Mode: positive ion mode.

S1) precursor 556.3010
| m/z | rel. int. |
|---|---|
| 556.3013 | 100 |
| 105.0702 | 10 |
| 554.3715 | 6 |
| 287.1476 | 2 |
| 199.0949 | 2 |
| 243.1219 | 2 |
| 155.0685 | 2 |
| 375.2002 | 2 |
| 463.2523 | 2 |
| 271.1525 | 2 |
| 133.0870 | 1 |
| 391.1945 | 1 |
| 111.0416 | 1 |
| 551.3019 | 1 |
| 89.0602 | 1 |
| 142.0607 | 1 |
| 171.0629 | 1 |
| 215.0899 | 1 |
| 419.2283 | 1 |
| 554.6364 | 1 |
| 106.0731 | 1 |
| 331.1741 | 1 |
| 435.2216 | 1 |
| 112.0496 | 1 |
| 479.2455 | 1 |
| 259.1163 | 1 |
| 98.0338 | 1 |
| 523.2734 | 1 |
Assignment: Fragments with one fitting formula: 133.0870 C6H13O3+, 105.0702 C8H9+, 89.0602 C4H9O2+. Possible markers: 133.0870 (polyethylene glycol unit). Retention 17.8 min.

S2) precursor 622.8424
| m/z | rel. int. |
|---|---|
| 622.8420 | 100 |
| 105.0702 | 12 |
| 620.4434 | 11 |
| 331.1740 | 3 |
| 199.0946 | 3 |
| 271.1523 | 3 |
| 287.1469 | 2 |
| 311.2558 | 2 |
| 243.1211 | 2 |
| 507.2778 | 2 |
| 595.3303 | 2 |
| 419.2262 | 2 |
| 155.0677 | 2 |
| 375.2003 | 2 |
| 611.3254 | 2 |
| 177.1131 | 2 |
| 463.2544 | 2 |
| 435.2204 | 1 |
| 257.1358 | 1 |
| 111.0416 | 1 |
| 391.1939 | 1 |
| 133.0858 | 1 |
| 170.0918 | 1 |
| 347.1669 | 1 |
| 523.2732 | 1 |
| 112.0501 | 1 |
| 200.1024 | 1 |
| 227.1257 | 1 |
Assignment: Fragments with one fitting formula: 105.0702 C8H9+. Retention 17.8 min.

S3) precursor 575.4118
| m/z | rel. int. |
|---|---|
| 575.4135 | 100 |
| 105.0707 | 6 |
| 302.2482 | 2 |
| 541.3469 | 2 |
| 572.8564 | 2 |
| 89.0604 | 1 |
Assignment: Fragments with one fitting formula: 105.0707 C8H9+, 89.0604 C4H9O2+. Possible markers: 89.0604 (polyethylene glycol unit). Retention 17.9 min.

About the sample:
The study covers: Alphaproteobacteria, Gammaproteobacteria, Epsilonproteobacteria, Rubrobacteridae
Mass spectrometer: maXis
Material: bacterial cells
Method: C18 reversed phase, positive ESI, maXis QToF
Extract: acetone extract of biomass
Study: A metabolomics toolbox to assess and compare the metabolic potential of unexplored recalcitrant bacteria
